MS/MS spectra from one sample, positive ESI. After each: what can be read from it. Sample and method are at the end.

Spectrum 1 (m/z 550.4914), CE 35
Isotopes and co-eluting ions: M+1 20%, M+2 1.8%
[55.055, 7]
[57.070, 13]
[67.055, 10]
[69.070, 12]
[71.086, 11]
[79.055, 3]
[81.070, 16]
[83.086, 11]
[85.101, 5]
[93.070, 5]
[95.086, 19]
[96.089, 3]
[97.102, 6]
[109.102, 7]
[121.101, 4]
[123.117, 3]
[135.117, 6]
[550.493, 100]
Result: Tentative composition C35H65O4+. tR 679 s.

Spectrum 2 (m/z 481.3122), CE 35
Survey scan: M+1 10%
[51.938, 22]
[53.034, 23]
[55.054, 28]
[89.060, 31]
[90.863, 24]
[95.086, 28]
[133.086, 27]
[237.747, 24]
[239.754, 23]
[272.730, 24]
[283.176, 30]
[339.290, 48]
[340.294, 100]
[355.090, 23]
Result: Ion formula C23H47NO7P+; adduct and structure open. The selected precursor is its M+1 isotope peak. tR 680 s.

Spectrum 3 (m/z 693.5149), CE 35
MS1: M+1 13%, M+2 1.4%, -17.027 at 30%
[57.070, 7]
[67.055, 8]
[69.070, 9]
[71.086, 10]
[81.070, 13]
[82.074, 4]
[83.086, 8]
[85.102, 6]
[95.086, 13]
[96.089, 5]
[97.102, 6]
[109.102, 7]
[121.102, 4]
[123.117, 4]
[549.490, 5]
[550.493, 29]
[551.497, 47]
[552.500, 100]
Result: By mass alone: 95.086 C7H11+, 81.070 C6H9+, 71.086 C5H11+. tR 681 s.

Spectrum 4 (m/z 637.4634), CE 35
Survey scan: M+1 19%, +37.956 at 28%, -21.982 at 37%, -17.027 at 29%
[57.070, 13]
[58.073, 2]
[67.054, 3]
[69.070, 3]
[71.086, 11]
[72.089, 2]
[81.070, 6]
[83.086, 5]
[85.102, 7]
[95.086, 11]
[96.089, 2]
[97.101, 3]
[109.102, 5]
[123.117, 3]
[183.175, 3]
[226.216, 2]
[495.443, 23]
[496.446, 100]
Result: Ion formula C33H67NO8P+; adduct and structure open. The selected precursor is its M+1 isotope peak. tR 681 s.

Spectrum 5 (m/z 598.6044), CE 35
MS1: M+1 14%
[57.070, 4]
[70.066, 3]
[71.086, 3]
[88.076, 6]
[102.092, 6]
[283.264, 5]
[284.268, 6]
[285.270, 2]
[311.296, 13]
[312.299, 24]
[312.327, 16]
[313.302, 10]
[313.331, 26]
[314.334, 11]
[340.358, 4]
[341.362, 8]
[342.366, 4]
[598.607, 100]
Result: Tentative composition C38H78NO3+. The selected precursor is its M+2 isotope peak. tR 683 s.

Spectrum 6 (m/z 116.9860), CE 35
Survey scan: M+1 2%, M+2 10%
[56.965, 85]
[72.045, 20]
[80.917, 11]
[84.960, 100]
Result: Likely inorganic or metal-containing ion. A better scan would help confirm this. tR 683 s.

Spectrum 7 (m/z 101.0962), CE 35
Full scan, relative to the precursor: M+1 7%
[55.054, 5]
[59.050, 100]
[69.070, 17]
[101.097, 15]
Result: Fragment formulas: 69.070 C5H9+, 59.050 C3H7O+, 55.054 C4H7+. C6H13O+; most likely C6H12O as [M+H]+. No structure assigned. Class: Organooxygen compounds. tR 685 s.
Candidates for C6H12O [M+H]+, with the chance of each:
- Methyl isobutyl ketone, CC(=O)CC(C)C 0.30
- 1-methoxypent-1-ene, CCCC=COC 0.21
- 1-methoxy-3-methylbut-1-ene, COC=CC(C)C 0.07
- other 0.42

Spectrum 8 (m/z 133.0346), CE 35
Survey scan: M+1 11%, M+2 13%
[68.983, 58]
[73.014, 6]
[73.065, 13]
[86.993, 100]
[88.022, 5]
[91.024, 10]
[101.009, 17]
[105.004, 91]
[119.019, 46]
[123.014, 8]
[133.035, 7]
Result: Reads as magnesium adduct ion (MgC3H9O4+). tR 685 s.

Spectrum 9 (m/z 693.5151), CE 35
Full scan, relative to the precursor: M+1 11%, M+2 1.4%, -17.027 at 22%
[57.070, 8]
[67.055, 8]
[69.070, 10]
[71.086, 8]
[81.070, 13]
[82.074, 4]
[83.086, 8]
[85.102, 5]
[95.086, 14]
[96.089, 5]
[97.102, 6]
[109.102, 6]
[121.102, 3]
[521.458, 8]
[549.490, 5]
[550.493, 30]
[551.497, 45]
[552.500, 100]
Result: Tentative composition C36H74N2O8P+. This ion alone may not settle the call. tR 686 s.

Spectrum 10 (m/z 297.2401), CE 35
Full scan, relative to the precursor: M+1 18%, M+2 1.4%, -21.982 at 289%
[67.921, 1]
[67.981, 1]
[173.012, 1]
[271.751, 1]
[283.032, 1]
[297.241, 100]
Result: Ion formula C16H34NaO3+; adduct and structure open. This ion alone may not settle the call. tR 687 s.

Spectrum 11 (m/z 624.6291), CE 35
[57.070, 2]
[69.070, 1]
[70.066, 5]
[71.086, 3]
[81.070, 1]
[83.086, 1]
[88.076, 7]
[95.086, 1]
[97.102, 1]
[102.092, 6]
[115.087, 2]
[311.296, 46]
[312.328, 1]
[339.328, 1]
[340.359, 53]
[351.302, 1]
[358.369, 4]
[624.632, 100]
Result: Fragment formulas: 358.369 C22H48NO2+, 340.359 C22H46NO+, 311.296 C20H39O2+, 102.092 C5H12NO+, 88.076 C4H10NO+, 70.066 C4H8N+. Tentatively 2-[2-hydroxyethyl(octadecyl)amino]ethyl octadecanoate, CCCCCCCCCCCCCCCCCCN(CCO)CCOC(=O)CCCCCCCCCCCCCCCCC or a related isomer (C40H81NO3, [M+H]+). Class: Fatty Acyls. The spectrum may be mixed. tR 687 s.
Candidates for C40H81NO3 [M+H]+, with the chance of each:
- 2-[2-hydroxyethyl(octadecyl)amino]ethyl octadecanoate, CCCCCCCCCCCCCCCCCCN(CCO)CCOC(=O)CCCCCCCCCCCCCCCCC 0.69
- other 0.31

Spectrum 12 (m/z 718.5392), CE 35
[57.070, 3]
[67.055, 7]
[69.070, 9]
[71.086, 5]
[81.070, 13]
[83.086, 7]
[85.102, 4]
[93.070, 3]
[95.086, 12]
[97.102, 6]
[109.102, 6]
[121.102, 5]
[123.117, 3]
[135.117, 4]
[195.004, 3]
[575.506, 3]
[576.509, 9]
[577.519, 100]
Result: Fragments: 95.086 C7H11+, 81.070 C6H9+. Ion formula C39H77NO8P+; adduct and structure open. The spectrum may be mixed. tR 688 s.

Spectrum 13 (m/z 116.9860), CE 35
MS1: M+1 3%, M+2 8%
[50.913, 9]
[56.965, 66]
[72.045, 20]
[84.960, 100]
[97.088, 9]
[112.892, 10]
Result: Likely inorganic or metal-containing ion. A better scan would help confirm this. tR 688 s.

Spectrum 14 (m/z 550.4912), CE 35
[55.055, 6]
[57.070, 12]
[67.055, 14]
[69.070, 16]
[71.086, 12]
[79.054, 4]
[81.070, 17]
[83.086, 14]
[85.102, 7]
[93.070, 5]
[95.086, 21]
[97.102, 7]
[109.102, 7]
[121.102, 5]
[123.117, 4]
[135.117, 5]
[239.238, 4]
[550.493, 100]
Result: Tentative composition C35H65O4+. The spectrum may be mixed. tR 688 s.

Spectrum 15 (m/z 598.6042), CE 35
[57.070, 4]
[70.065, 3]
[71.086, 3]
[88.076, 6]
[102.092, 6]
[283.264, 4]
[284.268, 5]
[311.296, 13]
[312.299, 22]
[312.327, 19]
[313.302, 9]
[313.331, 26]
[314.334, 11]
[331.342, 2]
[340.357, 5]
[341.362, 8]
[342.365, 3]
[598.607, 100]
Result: Tentative composition C38H78NO3+. The selected precursor is its M+2 isotope peak. The spectrum may be mixed. tR 688 s.

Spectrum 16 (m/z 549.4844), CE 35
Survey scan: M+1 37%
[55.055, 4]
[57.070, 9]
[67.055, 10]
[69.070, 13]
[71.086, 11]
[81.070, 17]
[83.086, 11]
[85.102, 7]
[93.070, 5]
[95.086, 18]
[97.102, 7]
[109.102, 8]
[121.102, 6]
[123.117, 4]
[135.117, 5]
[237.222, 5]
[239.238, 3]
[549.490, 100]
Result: Ranked ion formulas (unconfirmed): C30H65N2O6+ (score 0.33, explains 100%). By mass alone: 95.086 C7H11+, 81.070 C6H9+, 69.070 C5H9+. tR 689 s.

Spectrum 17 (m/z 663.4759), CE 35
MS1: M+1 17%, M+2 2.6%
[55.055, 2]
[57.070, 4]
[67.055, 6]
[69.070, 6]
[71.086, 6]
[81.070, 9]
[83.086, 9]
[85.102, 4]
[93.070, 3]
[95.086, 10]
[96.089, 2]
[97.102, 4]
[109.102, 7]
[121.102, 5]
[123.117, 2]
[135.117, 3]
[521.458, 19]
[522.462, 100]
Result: By mass alone: 95.086 C7H11+, 83.086 C6H11+, 81.070 C6H9+. tR 689 s.

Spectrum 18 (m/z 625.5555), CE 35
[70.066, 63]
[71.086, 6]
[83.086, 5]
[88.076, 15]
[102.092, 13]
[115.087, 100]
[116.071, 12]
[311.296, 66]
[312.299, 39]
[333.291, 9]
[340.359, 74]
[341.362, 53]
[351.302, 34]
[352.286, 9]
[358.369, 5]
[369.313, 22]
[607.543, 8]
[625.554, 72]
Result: By mass alone: 115.087 C5H11N2O+, 88.076 C4H10NO+, 70.066 C4H8N+. The spectrum may be mixed. tR 690 s.

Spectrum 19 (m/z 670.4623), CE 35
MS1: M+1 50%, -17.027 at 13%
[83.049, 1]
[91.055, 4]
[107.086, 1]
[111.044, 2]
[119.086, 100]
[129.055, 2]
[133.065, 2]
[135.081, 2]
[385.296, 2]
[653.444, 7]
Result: Ranked ion formulas (unconfirmed): C35H64N3O9+ (score 0.36, explains 88%). By mass alone: 119.086 C9H11+. tR 690 s.

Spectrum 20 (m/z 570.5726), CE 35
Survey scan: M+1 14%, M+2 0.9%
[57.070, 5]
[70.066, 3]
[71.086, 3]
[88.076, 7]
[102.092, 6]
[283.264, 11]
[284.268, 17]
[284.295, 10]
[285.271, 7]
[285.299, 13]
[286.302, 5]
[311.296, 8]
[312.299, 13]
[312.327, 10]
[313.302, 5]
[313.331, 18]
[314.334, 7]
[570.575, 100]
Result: By mass alone: 102.092 C5H12NO+, 88.076 C4H10NO+, 57.070 C4H9+. tR 690 s.

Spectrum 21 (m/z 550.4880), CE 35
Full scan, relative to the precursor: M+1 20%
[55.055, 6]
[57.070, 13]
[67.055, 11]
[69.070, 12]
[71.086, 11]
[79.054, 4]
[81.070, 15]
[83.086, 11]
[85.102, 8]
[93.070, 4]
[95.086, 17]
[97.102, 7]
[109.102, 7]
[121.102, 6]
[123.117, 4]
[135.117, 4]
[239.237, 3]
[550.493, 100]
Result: By mass alone: 95.086 C7H11+, 81.070 C6H9+, 57.070 C4H9+. tR 690 s.

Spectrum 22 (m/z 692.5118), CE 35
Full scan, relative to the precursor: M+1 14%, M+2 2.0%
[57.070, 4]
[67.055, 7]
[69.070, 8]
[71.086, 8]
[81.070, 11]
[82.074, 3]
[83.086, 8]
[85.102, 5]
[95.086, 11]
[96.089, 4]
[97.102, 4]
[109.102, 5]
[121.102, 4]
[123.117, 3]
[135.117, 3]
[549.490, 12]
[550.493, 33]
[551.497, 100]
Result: By mass alone: 95.086 C7H11+, 81.070 C6H9+, 71.086 C5H11+. tR 691 s.

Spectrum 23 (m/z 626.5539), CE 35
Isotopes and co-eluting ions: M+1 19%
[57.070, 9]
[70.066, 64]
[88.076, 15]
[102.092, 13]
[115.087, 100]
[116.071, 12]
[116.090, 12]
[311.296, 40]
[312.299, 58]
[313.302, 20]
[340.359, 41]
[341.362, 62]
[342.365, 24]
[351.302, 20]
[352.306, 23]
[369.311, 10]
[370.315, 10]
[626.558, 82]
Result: Tentatively CCCCCCCCCCCCCCCC(=O)OC(CCCCCCCCCCCCC)CC(=O)NC(CCCN)C(=O)O or a related isomer (C37H72N2O5, [M+H]+). Class: Carboxylic acids and derivatives. The selected precursor is its M+1 isotope peak. tR 692 s.

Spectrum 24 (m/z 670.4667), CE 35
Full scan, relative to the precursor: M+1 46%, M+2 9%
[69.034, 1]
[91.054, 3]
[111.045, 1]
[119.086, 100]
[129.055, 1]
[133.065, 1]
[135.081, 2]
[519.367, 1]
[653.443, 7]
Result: Peaks explained: 653.443 C40H61O7+, 119.086 C9H11+. Tentative composition C40H64NO7+. tR 692 s.

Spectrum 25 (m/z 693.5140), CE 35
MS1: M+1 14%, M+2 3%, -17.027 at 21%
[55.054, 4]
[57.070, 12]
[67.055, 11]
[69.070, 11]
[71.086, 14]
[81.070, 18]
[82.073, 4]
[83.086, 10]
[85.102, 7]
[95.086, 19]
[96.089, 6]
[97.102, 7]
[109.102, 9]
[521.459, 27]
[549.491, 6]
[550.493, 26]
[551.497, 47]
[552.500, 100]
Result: By mass alone: 95.086 C7H11+, 81.070 C6H9+, 71.086 C5H11+. tR 692 s.

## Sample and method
Species: Vibrio cholerae
Mass spectrometer: Thermo Fusion Orbitrap
Method: rp pos
Strain: N16961 background
Material: bacterial cells
This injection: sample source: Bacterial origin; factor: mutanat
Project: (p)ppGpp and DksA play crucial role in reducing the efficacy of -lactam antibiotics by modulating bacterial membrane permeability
